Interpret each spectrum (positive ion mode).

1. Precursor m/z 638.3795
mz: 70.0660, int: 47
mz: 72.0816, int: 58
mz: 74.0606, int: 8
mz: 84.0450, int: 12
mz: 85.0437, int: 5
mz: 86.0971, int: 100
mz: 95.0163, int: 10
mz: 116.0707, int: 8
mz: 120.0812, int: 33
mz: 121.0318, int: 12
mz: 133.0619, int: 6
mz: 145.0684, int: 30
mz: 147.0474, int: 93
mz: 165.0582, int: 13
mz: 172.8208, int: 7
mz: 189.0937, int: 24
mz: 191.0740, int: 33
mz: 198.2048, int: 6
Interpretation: Low-mass fragments fit 120.0812 C8H10N+, 116.0707 C5H10NO2+, 86.0971 C5H12N+, 84.0450 C4H6NO+, 74.0606 C3H8NO+, 72.0816 C4H10N+, 70.0660 C4H8N+. Possible markers: 120.0812 (phenylalanine immonium), 86.0971 (leucine or isoleucine immonium), 70.0660 (proline immonium). Formula: undetermined. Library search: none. tR 8.0 min.

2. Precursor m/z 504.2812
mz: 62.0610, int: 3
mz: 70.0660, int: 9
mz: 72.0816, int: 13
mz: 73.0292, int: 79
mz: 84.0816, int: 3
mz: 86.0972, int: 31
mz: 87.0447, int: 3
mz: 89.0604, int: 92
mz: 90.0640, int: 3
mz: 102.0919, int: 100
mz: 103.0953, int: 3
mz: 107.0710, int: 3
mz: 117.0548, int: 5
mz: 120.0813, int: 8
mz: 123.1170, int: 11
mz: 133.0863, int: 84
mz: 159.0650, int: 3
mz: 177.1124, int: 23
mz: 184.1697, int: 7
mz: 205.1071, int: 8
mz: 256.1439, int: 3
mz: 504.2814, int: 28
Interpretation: Tentative composition C25H38N5O6+. This spectrum alone may not be enough to confirm it. tR 8.0 min.
Candidates for C25H37N5O6 [M+H]+, with the chance of each: O=C(O)C1CCCN1C(=O)C1CCCN1C(=O)C1CCCN1C(=O)C1CCCN1C(=O)C1CCCN1 34% | something else 66%
Assigned peaks: m/z 504.2814 precursor | m/z 205.1071 C9H17O5+ | m/z 184.1697 C11H22NO+ | m/z 123.1170 C9H15+ | m/z 120.0813 C8H10N+ | m/z 117.0548 C5H9O3+ | m/z 102.0919 C5H12NO+ | m/z 86.0972 C5H12N+ | m/z 73.0292 C3H5O2+ | m/z 72.0816 C4H10N+ | m/z 70.0660 C4H8N+

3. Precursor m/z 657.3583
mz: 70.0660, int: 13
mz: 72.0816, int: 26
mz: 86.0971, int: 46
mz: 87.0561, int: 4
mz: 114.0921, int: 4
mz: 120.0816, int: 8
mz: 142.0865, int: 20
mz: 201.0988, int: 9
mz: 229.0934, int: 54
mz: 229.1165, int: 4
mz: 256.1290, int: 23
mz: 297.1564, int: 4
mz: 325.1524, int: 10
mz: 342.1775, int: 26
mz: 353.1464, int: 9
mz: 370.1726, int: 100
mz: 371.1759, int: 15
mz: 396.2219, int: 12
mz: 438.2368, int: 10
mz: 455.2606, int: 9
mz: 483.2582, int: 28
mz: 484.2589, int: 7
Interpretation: Low-mass fragments fit 120.0816 C8H10N+, 86.0971 C5H12N+, 72.0816 C4H10N+, 70.0660 C4H8N+. Possible markers: 86.0971 (leucine or isoleucine immonium). Formula: undetermined. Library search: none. tR 8.0 min.

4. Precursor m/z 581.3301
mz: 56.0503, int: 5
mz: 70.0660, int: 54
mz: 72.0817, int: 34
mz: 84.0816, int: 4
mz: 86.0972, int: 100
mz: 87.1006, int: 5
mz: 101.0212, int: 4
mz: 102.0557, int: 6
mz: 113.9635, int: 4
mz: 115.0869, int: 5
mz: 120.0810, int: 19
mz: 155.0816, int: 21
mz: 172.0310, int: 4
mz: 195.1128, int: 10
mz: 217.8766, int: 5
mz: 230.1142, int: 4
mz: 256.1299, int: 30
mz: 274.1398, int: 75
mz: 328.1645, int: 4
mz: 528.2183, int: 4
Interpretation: Low-mass fragments fit 120.0810 C8H10N+, 115.0869 C5H11N2O+, 102.0557 C4H8NO2+, 86.0972 C5H12N+, 72.0817 C4H10N+, 70.0660 C4H8N+. Possible markers: 120.0810 (phenylalanine immonium), 86.0972 (leucine or isoleucine immonium), 70.0660 (proline immonium). Formula: undetermined. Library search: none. tR 8.1 min.

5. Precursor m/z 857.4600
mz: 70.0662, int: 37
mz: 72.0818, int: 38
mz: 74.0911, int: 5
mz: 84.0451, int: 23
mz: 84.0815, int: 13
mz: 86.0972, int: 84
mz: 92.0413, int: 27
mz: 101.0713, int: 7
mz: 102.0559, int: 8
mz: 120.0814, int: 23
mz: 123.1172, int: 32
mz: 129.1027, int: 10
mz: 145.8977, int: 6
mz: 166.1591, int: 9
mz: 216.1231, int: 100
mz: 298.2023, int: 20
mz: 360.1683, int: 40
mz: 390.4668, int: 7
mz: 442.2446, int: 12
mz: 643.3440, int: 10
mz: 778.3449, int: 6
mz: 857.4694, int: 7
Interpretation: Low-mass fragments fit 123.1172 C9H15+, 120.0814 C8H10N+, 102.0559 C4H8NO2+, 101.0713 C4H9N2O+, 86.0972 C5H12N+, 84.0815 C5H10N+, 84.0451 C4H6NO+, 72.0818 C4H10N+, 70.0662 C4H8N+. Possible markers: 120.0814 (phenylalanine immonium), 86.0972 (leucine or isoleucine immonium), 84.0451 (glutamate or glutamine fragment). Formula: undetermined. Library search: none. tR 8.1 min.

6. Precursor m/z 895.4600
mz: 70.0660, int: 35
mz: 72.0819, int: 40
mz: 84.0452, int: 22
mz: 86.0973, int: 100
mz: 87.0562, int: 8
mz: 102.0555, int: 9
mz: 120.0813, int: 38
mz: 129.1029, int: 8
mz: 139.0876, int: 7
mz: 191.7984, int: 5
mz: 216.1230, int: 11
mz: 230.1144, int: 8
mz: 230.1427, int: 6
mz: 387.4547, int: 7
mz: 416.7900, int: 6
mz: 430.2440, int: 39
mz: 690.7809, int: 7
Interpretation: Low-mass fragments fit 120.0813 C8H10N+, 102.0555 C4H8NO2+, 87.0562 C3H7N2O+, 86.0973 C5H12N+, 84.0452 C4H6NO+, 72.0819 C4H10N+, 70.0660 C4H8N+. Possible markers: 120.0813 (phenylalanine immonium), 86.0973 (leucine or isoleucine immonium), 84.0452 (glutamate or glutamine fragment). Formula: undetermined. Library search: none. tR 8.1 min.

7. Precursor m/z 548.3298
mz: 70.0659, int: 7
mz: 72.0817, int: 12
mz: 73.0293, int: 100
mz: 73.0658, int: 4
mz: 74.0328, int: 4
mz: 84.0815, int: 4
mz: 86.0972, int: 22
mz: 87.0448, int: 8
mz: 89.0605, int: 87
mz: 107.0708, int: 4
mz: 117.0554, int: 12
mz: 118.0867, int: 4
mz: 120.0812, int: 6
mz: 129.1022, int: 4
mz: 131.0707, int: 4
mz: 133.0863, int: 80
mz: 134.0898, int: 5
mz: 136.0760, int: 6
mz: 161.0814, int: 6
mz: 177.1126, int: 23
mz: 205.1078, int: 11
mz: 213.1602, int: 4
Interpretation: Tentative composition C23H50NO13+. tR 8.2 min.
Assigned peaks: m/z 205.1078 C9H17O5+ | m/z 177.1126 C8H17O4+ | m/z 161.0814 C7H13O4+ | m/z 133.0863 C6H13O3+ | m/z 131.0707 C6H11O3+ | m/z 117.0554 C5H9O3+ | m/z 107.0708 C4H11O3+ | m/z 89.0605 C4H9O2+ | m/z 87.0448 C4H7O2+ | m/z 73.0293 C3H5O2+

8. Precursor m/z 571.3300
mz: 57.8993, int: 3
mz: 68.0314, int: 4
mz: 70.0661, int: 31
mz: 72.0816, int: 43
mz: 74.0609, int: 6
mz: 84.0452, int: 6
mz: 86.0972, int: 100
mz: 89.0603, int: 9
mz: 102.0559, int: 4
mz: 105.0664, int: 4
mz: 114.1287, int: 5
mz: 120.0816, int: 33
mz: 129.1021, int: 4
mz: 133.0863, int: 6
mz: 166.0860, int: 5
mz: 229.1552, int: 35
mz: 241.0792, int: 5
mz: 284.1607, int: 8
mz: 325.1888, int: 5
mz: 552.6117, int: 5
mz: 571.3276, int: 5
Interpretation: Low-mass fragments fit 120.0816 C8H10N+, 89.0603 C4H9O2+, 86.0972 C5H12N+, 84.0452 C4H6NO+, 74.0609 C3H8NO+, 72.0816 C4H10N+, 70.0661 C4H8N+. Possible markers: 120.0816 (phenylalanine immonium), 86.0972 (leucine or isoleucine immonium), 70.0661 (proline immonium). Formula: undetermined. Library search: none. tR 8.2 min.

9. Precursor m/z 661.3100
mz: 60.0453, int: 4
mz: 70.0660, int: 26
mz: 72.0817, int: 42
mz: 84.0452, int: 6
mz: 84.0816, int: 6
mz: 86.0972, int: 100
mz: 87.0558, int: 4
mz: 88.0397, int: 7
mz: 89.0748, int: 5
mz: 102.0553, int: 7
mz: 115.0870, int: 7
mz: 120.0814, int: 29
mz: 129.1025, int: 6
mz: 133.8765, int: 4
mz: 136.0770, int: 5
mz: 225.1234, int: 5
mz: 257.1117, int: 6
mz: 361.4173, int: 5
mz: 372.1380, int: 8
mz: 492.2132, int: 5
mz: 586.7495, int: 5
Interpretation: Low-mass fragments fit 136.0770 C8H10NO+, 120.0814 C8H10N+, 115.0870 C5H11N2O+, 102.0553 C4H8NO2+, 88.0397 C3H6NO2+, 86.0972 C5H12N+, 84.0816 C5H10N+, 84.0452 C4H6NO+, 72.0817 C4H10N+, 70.0660 C4H8N+. Possible markers: 120.0814 (phenylalanine immonium), 86.0972 (leucine or isoleucine immonium), 70.0660 (proline immonium). Formula: undetermined. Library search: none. tR 8.2 min.

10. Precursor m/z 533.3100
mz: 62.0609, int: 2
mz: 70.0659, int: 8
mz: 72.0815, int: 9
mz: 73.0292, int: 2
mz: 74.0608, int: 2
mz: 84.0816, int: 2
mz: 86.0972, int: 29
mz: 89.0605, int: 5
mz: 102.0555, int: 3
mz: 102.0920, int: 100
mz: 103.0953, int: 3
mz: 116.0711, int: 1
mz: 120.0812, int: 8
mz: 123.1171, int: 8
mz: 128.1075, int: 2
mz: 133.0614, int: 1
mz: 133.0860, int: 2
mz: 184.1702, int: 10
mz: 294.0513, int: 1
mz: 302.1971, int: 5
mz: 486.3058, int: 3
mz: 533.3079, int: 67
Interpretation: Low-mass fragments fit 123.1171 C9H15+, 120.0812 C8H10N+, 86.0972 C5H12N+, 72.0815 C4H10N+, 70.0659 C4H8N+. Possible markers: 86.0972 (leucine or isoleucine immonium). Formula: undetermined. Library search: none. tR 8.2 min.

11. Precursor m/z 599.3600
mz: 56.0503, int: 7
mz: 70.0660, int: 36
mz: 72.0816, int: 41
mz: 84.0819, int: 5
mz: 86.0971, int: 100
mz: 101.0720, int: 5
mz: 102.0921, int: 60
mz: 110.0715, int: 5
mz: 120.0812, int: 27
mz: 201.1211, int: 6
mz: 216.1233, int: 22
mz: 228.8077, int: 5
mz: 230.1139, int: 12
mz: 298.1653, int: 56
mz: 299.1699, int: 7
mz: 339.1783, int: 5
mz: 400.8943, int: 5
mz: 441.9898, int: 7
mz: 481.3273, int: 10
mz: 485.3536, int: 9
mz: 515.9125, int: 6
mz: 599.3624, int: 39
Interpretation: Low-mass fragments fit 120.0812 C8H10N+, 101.0720 C4H9N2O+, 86.0971 C5H12N+, 84.0819 C5H10N+, 72.0816 C4H10N+, 70.0660 C4H8N+, 56.0503 C3H6N+. Possible markers: 120.0812 (phenylalanine immonium), 86.0971 (leucine or isoleucine immonium), 70.0660 (proline immonium). Formula: undetermined. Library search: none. tR 8.3 min.

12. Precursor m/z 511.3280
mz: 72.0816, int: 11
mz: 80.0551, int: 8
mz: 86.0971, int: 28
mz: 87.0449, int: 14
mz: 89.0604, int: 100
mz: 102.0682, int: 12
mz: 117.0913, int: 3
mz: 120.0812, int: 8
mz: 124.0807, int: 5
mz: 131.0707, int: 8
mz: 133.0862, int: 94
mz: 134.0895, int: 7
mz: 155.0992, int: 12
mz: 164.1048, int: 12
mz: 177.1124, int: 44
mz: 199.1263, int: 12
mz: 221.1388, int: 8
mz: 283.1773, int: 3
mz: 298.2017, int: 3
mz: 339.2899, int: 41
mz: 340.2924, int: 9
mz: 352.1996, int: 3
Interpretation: Low-mass fragments fit 120.0812 C8H10N+, 89.0604 C4H9O2+, 87.0449 C4H7O2+, 86.0971 C5H12N+, 72.0816 C4H10N+. Possible markers: 89.0604 (polyethylene glycol unit), 86.0971 (leucine or isoleucine immonium). Formula: undetermined. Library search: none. tR 8.3 min.

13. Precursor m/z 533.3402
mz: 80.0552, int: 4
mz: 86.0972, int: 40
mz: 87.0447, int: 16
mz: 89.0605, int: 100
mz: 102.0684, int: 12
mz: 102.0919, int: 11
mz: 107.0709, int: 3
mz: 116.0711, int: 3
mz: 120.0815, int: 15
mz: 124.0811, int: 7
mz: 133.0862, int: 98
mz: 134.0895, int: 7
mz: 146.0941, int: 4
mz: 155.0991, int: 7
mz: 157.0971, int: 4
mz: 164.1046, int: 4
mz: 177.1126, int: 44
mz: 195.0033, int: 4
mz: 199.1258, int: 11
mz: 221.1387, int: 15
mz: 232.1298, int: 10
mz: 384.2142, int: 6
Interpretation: Low-mass fragments fit 120.0815 C8H10N+, 89.0605 C4H9O2+, 87.0447 C4H7O2+, 86.0972 C5H12N+. Possible markers: 89.0605 (polyethylene glycol unit), 86.0972 (leucine or isoleucine immonium). Formula: undetermined. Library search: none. tR 8.3 min.

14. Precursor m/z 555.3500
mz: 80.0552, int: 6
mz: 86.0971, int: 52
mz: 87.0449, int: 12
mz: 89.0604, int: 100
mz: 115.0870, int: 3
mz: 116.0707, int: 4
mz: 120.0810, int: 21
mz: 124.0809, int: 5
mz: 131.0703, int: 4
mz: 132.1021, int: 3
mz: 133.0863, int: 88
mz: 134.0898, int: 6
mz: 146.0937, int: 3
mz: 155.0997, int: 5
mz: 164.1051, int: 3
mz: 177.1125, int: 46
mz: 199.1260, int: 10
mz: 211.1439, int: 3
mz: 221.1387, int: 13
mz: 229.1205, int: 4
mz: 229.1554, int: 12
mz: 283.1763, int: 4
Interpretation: Tentative composition C26H47N6O7+. This spectrum alone may not be enough to confirm it. tR 8.4 min.
Assigned peaks: m/z 229.1554 C11H21N2O3+ | m/z 120.0810 C8H10N+ | m/z 87.0449 C4H7O2+ | m/z 86.0971 C5H12N+

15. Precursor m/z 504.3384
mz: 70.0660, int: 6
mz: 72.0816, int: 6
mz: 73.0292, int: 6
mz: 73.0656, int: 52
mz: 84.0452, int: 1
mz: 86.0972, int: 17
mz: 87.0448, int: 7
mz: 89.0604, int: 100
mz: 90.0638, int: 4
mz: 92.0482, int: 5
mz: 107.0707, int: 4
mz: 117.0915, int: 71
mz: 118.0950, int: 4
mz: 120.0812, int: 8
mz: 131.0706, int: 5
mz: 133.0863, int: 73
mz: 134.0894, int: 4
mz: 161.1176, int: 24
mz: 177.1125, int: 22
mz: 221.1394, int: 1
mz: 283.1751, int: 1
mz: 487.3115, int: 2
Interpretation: [M+NH4]+ of C22H46O11; best candidate, uncertain: CCOCCOCCOCCOCCOCCOCCOCCOCCOCCOCCO. tR 8.4 min.
Candidates for C22H46O11 [M+NH4]+, with the chance of each: CCOCCOCCOCCOCCOCCOCCOCCOCCOCCOCCO 60% | something else 40%
Assigned peaks: m/z 177.1125 C8H17O4+ | m/z 161.1176 C8H17O3+ | m/z 133.0863 C6H13O3+ | m/z 131.0706 C6H11O3+ | m/z 117.0915 C6H13O2+ | m/z 107.0707 C4H11O3+ | m/z 89.0604 C4H9O2+ | m/z 87.0448 C4H7O2+ | m/z 73.0656 C4H9O+ | m/z 73.0292 C3H5O2+

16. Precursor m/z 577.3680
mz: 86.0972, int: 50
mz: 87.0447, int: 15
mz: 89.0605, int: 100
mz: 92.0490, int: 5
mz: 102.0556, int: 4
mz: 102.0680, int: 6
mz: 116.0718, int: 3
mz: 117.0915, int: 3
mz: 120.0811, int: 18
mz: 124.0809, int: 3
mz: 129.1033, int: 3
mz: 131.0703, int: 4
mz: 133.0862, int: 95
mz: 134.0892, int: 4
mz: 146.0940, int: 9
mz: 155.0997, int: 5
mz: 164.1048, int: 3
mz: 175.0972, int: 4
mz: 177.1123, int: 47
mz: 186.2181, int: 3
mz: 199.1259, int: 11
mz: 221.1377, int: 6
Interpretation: Low-mass fragments fit 120.0811 C8H10N+, 89.0605 C4H9O2+, 87.0447 C4H7O2+, 86.0972 C5H12N+. Possible markers: 120.0811 (phenylalanine immonium), 89.0605 (polyethylene glycol unit), 86.0972 (leucine or isoleucine immonium). Formula: undetermined. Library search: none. tR 8.4 min.

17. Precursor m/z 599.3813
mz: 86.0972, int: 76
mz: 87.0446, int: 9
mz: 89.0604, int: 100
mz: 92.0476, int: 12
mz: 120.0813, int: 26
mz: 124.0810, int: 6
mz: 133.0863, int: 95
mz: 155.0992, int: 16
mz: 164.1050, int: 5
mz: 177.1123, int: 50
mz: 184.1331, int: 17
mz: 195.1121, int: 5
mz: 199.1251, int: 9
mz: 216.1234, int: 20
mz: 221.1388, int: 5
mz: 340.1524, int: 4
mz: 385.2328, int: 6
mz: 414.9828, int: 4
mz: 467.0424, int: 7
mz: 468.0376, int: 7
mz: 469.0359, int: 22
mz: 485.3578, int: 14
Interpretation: Low-mass fragments fit 120.0813 C8H10N+, 89.0604 C4H9O2+, 87.0446 C4H7O2+, 86.0972 C5H12N+. Possible markers: 120.0813 (phenylalanine immonium), 89.0604 (polyethylene glycol unit), 86.0972 (leucine or isoleucine immonium). Formula: undetermined. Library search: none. tR 8.5 min.

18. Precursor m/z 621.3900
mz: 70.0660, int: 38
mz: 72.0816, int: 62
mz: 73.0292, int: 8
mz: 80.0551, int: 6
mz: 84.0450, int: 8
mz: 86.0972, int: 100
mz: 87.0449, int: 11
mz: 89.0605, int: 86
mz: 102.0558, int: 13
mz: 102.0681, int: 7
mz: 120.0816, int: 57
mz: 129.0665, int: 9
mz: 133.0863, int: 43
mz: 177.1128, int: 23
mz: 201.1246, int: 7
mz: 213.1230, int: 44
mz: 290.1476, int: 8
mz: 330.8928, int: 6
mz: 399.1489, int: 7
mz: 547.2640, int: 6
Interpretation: Low-mass fragments fit 120.0816 C8H10N+, 102.0558 C4H8NO2+, 89.0605 C4H9O2+, 87.0449 C4H7O2+, 86.0972 C5H12N+, 84.0450 C4H6NO+, 73.0292 C3H5O2+, 72.0816 C4H10N+, 70.0660 C4H8N+. Possible markers: 120.0816 (phenylalanine immonium), 89.0605 (polyethylene glycol unit), 86.0972 (leucine or isoleucine immonium). Formula: undetermined. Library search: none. tR 8.5 min.

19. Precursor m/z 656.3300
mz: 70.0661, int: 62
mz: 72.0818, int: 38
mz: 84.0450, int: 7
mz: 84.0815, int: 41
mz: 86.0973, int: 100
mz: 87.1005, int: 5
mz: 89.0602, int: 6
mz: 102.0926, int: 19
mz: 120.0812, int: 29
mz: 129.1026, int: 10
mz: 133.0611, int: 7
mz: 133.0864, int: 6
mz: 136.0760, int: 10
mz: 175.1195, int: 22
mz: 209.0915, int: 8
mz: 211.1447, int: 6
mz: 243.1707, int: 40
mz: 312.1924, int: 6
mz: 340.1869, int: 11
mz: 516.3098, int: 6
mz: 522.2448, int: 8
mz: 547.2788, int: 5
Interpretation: Tentative composition C33H46N5O9+. This spectrum alone may not be enough to confirm it. tR 8.6 min.
Assigned peaks: m/z 547.2788 C27H39N4O8+ | m/z 516.3098 C28H42N3O6+ | m/z 340.1869 C16H26N3O5+ | m/z 312.1924 C15H26N3O4+ | m/z 243.1707 C12H23N2O3+ | m/z 211.1447 C11H19N2O2+ | m/z 175.1195 C6H15N4O2+ | m/z 136.0760 C8H10NO+ | m/z 133.0611 C4H9N2O3+ | m/z 129.1026 C6H13N2O+ | m/z 120.0812 C8H10N+ | m/z 102.0926 C5H12NO+ | m/z 86.0973 C5H12N+ | m/z 84.0815 C5H10N+ | m/z 84.0450 C4H6NO+ | m/z 72.0818 C4H10N+ | m/z 70.0661 C4H8N+

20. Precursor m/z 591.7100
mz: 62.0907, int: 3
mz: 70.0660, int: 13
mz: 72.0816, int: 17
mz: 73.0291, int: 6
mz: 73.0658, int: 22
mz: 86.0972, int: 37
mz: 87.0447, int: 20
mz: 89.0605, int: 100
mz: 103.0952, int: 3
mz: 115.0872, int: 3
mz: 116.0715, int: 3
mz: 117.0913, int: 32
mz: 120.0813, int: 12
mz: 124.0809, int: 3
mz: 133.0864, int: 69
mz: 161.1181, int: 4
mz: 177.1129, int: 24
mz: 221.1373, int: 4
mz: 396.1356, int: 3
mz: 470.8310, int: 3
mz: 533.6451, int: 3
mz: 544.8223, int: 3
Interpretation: Low-mass fragments fit 120.0813 C8H10N+, 89.0605 C4H9O2+, 87.0447 C4H7O2+, 86.0972 C5H12N+, 73.0658 C4H9O+, 73.0291 C3H5O2+, 72.0816 C4H10N+, 70.0660 C4H8N+. Possible markers: 89.0605 (polyethylene glycol unit), 86.0972 (leucine or isoleucine immonium). Formula: undetermined. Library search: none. tR 8.6 min.

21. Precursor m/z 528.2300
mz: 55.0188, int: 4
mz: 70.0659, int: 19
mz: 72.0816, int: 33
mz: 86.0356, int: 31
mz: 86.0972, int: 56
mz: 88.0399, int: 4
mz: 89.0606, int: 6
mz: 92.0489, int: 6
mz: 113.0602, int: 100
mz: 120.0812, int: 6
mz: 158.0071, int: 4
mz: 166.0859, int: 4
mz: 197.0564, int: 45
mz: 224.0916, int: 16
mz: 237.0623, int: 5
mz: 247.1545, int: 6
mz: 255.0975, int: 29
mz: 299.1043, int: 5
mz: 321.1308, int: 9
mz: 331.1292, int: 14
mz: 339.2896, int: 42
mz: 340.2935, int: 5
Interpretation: Low-mass fragments fit 120.0812 C8H10N+, 89.0606 C4H9O2+, 86.0972 C5H12N+, 72.0816 C4H10N+, 70.0659 C4H8N+. Possible markers: 86.0972 (leucine or isoleucine immonium), 70.0659 (proline immonium). Formula: undetermined. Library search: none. tR 8.7 min.

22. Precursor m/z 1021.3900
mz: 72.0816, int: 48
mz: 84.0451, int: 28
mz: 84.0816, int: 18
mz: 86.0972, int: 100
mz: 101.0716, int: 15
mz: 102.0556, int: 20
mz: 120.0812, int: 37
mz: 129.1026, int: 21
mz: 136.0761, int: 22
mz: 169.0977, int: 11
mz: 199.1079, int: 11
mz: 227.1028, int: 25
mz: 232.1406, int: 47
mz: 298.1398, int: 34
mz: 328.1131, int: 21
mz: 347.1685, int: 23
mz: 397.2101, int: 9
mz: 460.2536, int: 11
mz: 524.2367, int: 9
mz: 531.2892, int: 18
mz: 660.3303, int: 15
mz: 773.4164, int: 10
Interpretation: Low-mass fragments fit 120.0812 C8H10N+, 102.0556 C4H8NO2+, 101.0716 C4H9N2O+, 86.0972 C5H12N+, 84.0816 C5H10N+, 84.0451 C4H6NO+, 72.0816 C4H10N+. Possible markers: 120.0812 (phenylalanine immonium), 86.0972 (leucine or isoleucine immonium), 84.0816 (lysine or pipecolate immonium). Formula: undetermined. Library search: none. tR 8.7 min.

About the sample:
Organism or sample type: Nostoc punctiforme
Instrument: Q Exactive
Preparation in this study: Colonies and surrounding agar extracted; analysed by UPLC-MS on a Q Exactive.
Genotype: pks2 knockout
Extract: colony and surrounding agar
Strain: ATCC 29133 (PCC 73102)
Study: Nostoc punctiforme ATCC 29133
MassIVE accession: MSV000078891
